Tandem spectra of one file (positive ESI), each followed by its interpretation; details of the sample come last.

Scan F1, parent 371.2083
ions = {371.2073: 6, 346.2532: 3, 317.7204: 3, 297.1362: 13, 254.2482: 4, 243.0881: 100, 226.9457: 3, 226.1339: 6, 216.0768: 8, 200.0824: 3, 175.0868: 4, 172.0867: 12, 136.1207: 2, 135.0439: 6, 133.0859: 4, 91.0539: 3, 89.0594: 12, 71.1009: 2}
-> Formula candidates: C20H27N4O3+, score 0.78. Top candidate: [M+H]+ of C20H26N4O3. Under C20H27N4O3+: fragment formulas: 243.0881 C12H11N4O2+, 226.1339 C14H16N3+, 216.0768 C11H10N3O2+, 175.0868 C10H11N2O+, 172.0867 C10H10N3+, 135.0439 C8H7O2+. tR 9.9 min.

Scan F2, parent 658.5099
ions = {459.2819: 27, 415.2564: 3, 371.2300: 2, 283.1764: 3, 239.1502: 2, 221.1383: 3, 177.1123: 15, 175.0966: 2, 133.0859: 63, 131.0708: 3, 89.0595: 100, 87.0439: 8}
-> Likely formula C33H68O11 ([M+NH4]+, ion C33H72NO11+). tR 10.0 min.
Peak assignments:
- 177.1123: C8H17O4+
- 133.0859: C6H13O3+
- 89.0595: C4H9O2+
- 87.0439: C4H7O2+
Possible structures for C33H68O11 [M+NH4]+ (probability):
- 0.23 C13-Alcohol-10-ethoxylate, CCCCCCCCCCCCCOCCOCCOCCOCCOCCOCCOCCOCCOCCOCCO
- 0.20 CCCCCCCCCCCC(C)OCCOCCOCCOCCOCCOCCOCCOCCOCCOCCO
- 0.05 CC(C)CCCCCCCCCCOCCOCCOCCOCCOCCOCCOCCOCCOCCOCCO
- 0.52 something else

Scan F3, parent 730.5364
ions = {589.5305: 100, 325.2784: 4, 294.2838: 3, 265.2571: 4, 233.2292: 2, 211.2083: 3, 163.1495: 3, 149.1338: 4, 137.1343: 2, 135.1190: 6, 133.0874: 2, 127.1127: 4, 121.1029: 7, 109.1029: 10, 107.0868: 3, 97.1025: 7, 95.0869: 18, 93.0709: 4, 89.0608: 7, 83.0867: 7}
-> Best ion formula, uncertain: C40H77NO8P+. tR 10.0 min.
Peak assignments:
- 589.5305: C35H74O4P+
- 127.1127: C8H15O+

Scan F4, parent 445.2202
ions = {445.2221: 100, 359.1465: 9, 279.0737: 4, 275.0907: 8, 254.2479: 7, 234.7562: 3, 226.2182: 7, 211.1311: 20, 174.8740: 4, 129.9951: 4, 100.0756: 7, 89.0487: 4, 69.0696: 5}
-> By mass alone: 100.0756 C5H10NO+, 69.0696 C5H9+. tR 10.0 min.

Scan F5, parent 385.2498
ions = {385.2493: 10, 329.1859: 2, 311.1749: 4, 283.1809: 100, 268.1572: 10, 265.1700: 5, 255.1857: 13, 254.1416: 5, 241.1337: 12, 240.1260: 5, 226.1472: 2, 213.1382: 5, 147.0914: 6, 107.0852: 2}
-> Best ion formula, uncertain: C23H33N2O3+. tR 10.0 min.
Peak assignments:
- 385.2493: C23H33N2O3+ precursor
- 283.1809: C18H23N2O+
- 268.1572: C17H20N2O+•
- 265.1700: C18H21N2+
- 255.1857: C17H23N2+
- 241.1337: C15H17N2O+
- 213.1382: C14H17N2+
- 147.0914: C9H11N2+

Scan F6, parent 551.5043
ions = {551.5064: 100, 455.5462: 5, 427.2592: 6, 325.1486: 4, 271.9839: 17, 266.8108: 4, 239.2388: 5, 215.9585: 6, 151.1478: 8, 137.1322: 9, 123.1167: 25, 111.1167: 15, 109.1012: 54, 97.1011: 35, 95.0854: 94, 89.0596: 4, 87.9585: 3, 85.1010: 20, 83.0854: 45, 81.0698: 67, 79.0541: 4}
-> Best ion formula, uncertain: C35H67O4+. tR 10.0 min.
Peak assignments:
- 551.5064: C35H67O4+ precursor
- 151.1478: C11H19+
- 137.1322: C10H17+
- 123.1167: C9H15+
- 111.1167: C8H15+
- 109.1012: C8H13+
- 97.1011: C7H13+
- 95.0854: C7H11+
- 85.1010: C6H13+
- 83.0854: C6H11+
- 81.0698: C6H9+
- 79.0541: C6H7+

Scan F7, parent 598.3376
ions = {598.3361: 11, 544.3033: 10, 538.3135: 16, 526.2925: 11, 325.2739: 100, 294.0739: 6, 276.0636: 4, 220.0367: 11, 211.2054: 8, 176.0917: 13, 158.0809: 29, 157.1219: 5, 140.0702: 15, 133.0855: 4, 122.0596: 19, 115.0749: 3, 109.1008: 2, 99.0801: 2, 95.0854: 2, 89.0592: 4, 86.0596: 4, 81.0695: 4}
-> By mass alone: 158.0809 C7H12NO3+, 157.1219 C9H17O2+. Formula candidates: C27H53NO11P+, score 0.27. tR 10.0 min.

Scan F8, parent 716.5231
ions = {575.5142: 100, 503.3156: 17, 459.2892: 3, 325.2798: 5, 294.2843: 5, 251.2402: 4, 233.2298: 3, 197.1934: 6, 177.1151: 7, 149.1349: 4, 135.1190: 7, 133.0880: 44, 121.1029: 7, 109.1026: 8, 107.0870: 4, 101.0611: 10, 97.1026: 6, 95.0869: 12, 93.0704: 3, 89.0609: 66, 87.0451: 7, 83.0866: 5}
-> Likely formula C39H74NO8P ([M+H]+, ion C39H75NO8P+). tR 10.1 min.
Peak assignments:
- 575.5142: C34H72O4P+

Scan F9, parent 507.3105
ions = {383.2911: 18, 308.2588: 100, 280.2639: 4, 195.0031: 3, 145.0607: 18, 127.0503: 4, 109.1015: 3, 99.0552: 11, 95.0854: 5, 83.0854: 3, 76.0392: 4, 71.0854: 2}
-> By mass alone: 145.0607 C5H9N2O3+, 99.0552 C4H7N2O+. Formula candidates: C24H47N2O7S+, score 0.24. tR 10.1 min.

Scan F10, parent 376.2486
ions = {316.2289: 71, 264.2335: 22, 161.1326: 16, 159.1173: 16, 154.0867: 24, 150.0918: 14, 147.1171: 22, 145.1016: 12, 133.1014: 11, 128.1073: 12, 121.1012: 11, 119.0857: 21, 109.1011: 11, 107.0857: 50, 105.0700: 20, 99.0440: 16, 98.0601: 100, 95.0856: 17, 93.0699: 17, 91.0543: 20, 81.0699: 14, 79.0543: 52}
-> Likely formula C22H33NO4 ([M+H]+, ion C22H34NO4+). tR 10.1 min.
Peak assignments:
- 161.1326: C12H17+
- 159.1173: C12H15+
- 154.0867: C8H12NO2+
- 150.0918: C9H12NO+
- 147.1171: C11H15+
- 145.1016: C11H13+
- 133.1014: C10H13+
- 128.1073: C7H14NO+
- 121.1012: C9H13+
- 119.0857: C9H11+
- 109.1011: C8H13+
- 107.0857: C8H11+
- 105.0700: C8H9+
- 99.0440: C5H7O2+
- 98.0601: C5H8NO+
- 95.0856: C7H11+
- 93.0699: C7H9+
- 91.0543: C7H7+
- 81.0699: C6H9+
- 79.0543: C6H7+

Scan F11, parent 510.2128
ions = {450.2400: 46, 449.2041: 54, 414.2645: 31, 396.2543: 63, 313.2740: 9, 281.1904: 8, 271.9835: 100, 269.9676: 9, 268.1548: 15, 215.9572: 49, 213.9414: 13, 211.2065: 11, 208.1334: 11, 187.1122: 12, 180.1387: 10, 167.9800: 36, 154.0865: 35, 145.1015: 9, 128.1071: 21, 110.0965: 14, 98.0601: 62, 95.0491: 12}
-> By mass alone: 154.0865 C8H12NO2+, 145.1015 C11H13+, 128.1071 C7H14NO+, 110.0965 C7H12N+, 98.0601 C5H8NO+, 95.0491 C6H7O+. tR 10.1 min.

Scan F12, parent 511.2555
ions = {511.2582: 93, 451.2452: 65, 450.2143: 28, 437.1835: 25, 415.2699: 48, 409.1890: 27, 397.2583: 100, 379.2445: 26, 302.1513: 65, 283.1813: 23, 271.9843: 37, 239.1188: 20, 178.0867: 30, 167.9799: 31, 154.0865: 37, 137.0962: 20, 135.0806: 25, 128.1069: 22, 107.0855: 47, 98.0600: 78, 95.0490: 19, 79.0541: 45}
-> By mass alone: 154.0865 C8H12NO2+, 137.0962 C9H13O+, 135.0806 C9H11O+, 128.1069 C7H14NO+, 107.0855 C8H11+, 98.0600 C5H8NO+, 95.0490 C6H7O+, 79.0541 C6H7+. tR 10.1 min.

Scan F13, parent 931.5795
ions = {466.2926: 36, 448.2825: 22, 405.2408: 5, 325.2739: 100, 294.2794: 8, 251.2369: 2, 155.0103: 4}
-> Best ion formula, uncertain: C44H89N2O14P2+. Class: Glycerophospholipids. tR 10.1 min.
Peak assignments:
- 466.2926: C22H45NO7P+
- 448.2825: C22H43NO6P+
- 405.2408: C20H38O6P+
- 325.2739: C20H37O3+
- 294.2794: C19H36NO+

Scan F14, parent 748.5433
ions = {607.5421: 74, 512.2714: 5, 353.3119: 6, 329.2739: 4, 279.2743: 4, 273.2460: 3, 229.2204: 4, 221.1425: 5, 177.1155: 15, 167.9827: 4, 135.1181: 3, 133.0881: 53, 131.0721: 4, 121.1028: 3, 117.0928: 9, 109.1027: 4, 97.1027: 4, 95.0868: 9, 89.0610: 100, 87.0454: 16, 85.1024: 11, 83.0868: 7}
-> Best ion formula, uncertain: C36H78NO14+. tR 10.1 min.

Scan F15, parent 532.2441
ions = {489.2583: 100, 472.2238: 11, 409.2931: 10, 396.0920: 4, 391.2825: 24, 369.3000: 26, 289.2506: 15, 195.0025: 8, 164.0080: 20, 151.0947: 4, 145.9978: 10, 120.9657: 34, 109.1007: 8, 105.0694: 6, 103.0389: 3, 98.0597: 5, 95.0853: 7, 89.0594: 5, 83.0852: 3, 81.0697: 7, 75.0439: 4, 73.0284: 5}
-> By mass alone: 109.1007 C8H13+, 105.0694 C8H9+, 95.0853 C7H11+, 81.0697 C6H9+. tR 10.1 min.

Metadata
Source: Burkholderia
MS platform: Orbitrap ID-X
Sample: medium: M9; method: Orbitrap ID-X LC-MS/MS; extract: butanol
Study: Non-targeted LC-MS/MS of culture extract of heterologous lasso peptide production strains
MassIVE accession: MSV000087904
